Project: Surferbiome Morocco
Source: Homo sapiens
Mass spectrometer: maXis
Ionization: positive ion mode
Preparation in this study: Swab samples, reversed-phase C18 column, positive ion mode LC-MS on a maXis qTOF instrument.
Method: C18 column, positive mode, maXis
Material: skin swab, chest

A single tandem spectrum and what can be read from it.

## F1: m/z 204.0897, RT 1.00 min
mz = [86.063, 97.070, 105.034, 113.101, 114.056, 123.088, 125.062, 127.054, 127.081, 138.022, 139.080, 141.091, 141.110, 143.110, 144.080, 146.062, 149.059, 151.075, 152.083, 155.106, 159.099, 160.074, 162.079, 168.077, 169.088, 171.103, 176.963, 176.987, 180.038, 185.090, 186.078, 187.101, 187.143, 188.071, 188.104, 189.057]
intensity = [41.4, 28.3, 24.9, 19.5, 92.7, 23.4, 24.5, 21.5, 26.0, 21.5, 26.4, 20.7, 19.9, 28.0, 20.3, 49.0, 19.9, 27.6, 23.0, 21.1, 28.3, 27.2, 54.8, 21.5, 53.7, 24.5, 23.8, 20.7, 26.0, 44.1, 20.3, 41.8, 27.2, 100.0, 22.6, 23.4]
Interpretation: Losses from the precursor: H2O to 186.078, C2H2O to 162.079. Low-mass fragments fit 114.056 C5H8NO2+.
